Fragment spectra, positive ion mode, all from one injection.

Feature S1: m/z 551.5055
{"productMz": [55.055, 57.071, 67.055, 69.071, 71.086, 81.071, 83.086, 85.102, 95.086, 97.102, 109.102, 123.117, 239.238, 551.505], "ab": [9, 49, 17, 9, 34, 22, 13, 17, 28, 7, 12, 6, 13, 100], "annotation": ["C4H7+", "C4H9+", "C5H7+", "C5H9+", "C5H11+", "C6H9+", "C6H11+", "C6H13+", "C7H11+", "C7H13+", "C8H13+", "C9H15+", "C16H31O+", "C35H67O4+ precursor"]}
Result: Tentative composition C35H67O4+. Retention 3.4 min.

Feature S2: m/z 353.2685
{"productMz": [67.055, 79.055, 81.071, 91.055, 93.071, 95.086, 107.086, 109.102, 121.102, 135.117, 149.133, 243.211, 261.222, 353.269], "ab": [68, 36, 77, 18, 52, 62, 30, 29, 28, 23, 17, 28, 100, 45], "annotation": ["C5H7+", "C6H7+", "C6H9+", "C7H7+", "C7H9+", "C7H11+", "C8H11+", "C8H13+", "C9H13+", "C10H15+", "C11H17+", "C18H27+", "C18H29O+ (C3H8O3 lost)", "C21H37O4+ precursor"]}
Result: A weak lead: MG 18:3, C21H36O4, [M+H]+. Retention 3.1 min.

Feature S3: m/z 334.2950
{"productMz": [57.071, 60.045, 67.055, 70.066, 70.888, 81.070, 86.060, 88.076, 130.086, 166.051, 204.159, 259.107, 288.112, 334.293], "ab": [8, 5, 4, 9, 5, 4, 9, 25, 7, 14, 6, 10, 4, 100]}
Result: Small ions: 88.076 C4H10NO+, 86.060 C4H8NO+, 81.070 C6H9+, 70.066 C4H8N+, 67.055 C5H7+, 60.045 C2H6NO+, 57.071 C4H9+. Retention 2.7 min.

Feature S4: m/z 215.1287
{"productMz": [57.034, 67.055, 69.071, 81.071, 93.071, 95.086, 97.065, 103.040, 123.081, 141.092, 159.102, 215.127], "ab": [16, 17, 6, 5, 3, 100, 4, 11, 3, 5, 13, 37], "annotation": ["C3H5O+", "C5H7+", "C5H9+", "C6H9+", "", "C7H11+", "", "C4H7O3+", "", "C8H13O2+ (C3H6O2 lost)", "C8H15O3+ (C3H4O lost)", "C11H19O4+ precursor"]}
Result: C11H19O4+; most likely C11H18O4 as [M+H]+. No structure assigned. Retention 2.3 min.

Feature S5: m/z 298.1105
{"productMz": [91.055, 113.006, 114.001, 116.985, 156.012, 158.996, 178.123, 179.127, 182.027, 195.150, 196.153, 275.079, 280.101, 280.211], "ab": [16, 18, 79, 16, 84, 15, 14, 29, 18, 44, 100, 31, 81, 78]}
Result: Neutral losses: H2O to 280.101. Small ions: 91.055 C7H7+. Retention 2.7 min.

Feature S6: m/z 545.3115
{"productMz": [71.050, 83.050, 101.061, 107.050, 147.081, 149.060, 159.081, 161.082, 163.112, 267.123, 323.186, 415.176, 471.240, 527.303], "ab": [9, 19, 5, 66, 12, 20, 6, 6, 100, 70, 51, 23, 15, 14], "annotation": ["C4H7O+", "C5H7O+", "C5H9O2+", "C7H7O+ hydroxybenzyl", "C10H11O+", "C9H9O2+", "C11H11O+", "C7H13O4+", "C11H15O+ (piece *Cc1ccc(O)c(C(C)(C)C)c1)", "", "", "", "C27H35O7+ (C4H10O lost)", "C31H43O7+ (H2O lost)"]}
Result: Likely CC(C)(C)c1cc(CCC(=O)OCC(CO)(CO)COC(=O)CCc2ccc(O)c(C(C)(C)C)c2)ccc1O (C31H44O8, [M+H]+). Retention 3.3 min.
Chance of each structure for C31H44O8 [M+H]+: CC(C)(C)c1cc(CCC(=O)OCC(CO)(CO)COC(=O)CCc2ccc(O)c(C(C)(C)C)c2)ccc1O (72%) | none of these (28%)

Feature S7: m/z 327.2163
{"productMz": [67.055, 79.055, 81.071, 91.055, 93.071, 95.086, 107.086, 121.102, 133.102, 135.117, 263.201, 273.186, 291.196, 309.206], "ab": [43, 35, 57, 25, 53, 34, 28, 43, 25, 28, 43, 62, 100, 28], "annotation": ["C5H7+", "C6H7+", "C6H9+", "C7H7+", "C7H9+", "C7H11+", "C8H11+", "C9H13+", "C10H13+", "C10H15+", "", "C18H25O2+ (3 H2O lost)", "", ""]}
Result: The ion is C18H31O5+. Retention 2.7 min.

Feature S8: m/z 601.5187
{"productMz": [55.055, 67.055, 69.071, 79.055, 81.071, 83.087, 91.055, 93.071, 95.086, 105.070, 107.086, 109.102, 135.117, 601.522], "ab": [30, 59, 35, 24, 70, 16, 15, 21, 54, 9, 15, 18, 9, 100], "annotation": ["C4H7+", "C5H7+", "C5H9+", "C6H7+", "C6H9+", "C6H11+", "C7H7+", "C7H9+", "C7H11+", "C8H9+", "C8H11+", "C8H13+", "C10H15+", "C39H69O4+ precursor"]}
Result: C39H69O4+; most likely C39H70O5 as [M+H-H2O]+. No structure assigned. Retention 4.6 min.

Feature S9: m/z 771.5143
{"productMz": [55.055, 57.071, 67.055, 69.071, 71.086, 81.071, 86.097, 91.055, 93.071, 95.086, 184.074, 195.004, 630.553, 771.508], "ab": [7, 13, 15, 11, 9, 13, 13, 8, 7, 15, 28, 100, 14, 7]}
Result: Small ions: 95.086 C7H11+, 93.071 C7H9+, 91.055 C7H7+, 86.097 C5H12N+, 81.071 C6H9+, 71.086 C5H11+, 69.071 C5H9+, 67.055 C5H7+, 57.071 C4H9+, 55.055 C4H7+. Retention 3.7 min.

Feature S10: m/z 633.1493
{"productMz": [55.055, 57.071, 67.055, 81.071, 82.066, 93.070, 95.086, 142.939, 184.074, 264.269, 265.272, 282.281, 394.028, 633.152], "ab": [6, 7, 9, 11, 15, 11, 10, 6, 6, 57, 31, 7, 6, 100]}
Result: Small ions: 95.086 C7H11+, 93.070 C7H9+, 82.066 C5H8N+, 81.071 C6H9+, 67.055 C5H7+, 57.071 C4H9+, 55.055 C4H7+. Retention 3.7 min.

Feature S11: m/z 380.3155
{"productMz": [67.055, 69.071, 69.930, 70.066, 71.086, 81.071, 83.086, 86.097, 95.086, 116.071, 184.074, 264.269, 363.325, 380.317], "ab": [6, 5, 6, 98, 4, 5, 4, 5, 6, 100, 15, 9, 6, 29], "annotation": ["C5H7+", "C5H9+", "", "C4H8N+", "C5H11+", "C6H9+", "C6H11+", "C5H12N+", "C7H11+", "C5H10NO2+", "", "C18H34N+", "", "C23H42NO3+ precursor"]}
Result: A weak lead: FA 18:2 amide of valine, C23H41NO3, [M+H]+. Retention 3.3 min.

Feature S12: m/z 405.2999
{"productMz": [67.055, 79.055, 81.071, 91.055, 93.071, 95.086, 105.071, 119.086, 121.102, 131.086, 133.102, 145.102, 313.253, 405.302], "ab": [24, 14, 26, 23, 21, 23, 19, 18, 17, 22, 19, 18, 33, 100], "annotation": ["C5H7+", "C6H7+", "C6H9+", "C7H7+", "C7H9+", "C7H11+", "C8H9+", "C9H11+", "C9H13+", "C10H11+", "C10H13+", "C11H13+", "", "C25H41O4+ precursor"]}
Result: The ion is C25H41O4+. Retention 3.2 min.

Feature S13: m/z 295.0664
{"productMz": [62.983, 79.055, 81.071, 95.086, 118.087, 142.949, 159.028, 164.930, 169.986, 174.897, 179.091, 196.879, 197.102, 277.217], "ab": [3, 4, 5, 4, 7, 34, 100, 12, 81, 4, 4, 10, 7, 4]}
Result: Small ions: 81.071 C6H9+. Retention 0.4 min.

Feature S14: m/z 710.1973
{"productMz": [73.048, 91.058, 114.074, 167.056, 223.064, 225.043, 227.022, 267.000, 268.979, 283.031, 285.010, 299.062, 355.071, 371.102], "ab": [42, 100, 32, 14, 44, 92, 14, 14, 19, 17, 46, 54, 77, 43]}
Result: Likely siloxane background ion. Retention 3.8 min.

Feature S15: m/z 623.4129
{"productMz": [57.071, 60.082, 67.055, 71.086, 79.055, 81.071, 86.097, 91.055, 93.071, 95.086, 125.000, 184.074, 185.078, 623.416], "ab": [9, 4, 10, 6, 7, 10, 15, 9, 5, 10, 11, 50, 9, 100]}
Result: Small ions: 95.086 C7H11+, 93.071 C7H9+, 91.055 C7H7+, 86.097 C5H12N+, 81.071 C6H9+, 79.055 C6H7+, 71.086 C5H11+, 67.055 C5H7+, 57.071 C4H9+. Retention 3.3 min.

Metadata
Source: Mus musculus
Instrument: Q Exactive Plus
Study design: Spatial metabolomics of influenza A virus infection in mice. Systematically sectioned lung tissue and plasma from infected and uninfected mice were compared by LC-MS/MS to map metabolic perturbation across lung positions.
Health: healthy
Latitude and longitude as deposited: 35.19 N, 97.44 W
Method: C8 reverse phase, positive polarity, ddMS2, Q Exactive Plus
Material: lung tissue
Treatment: uninfected control
Extract: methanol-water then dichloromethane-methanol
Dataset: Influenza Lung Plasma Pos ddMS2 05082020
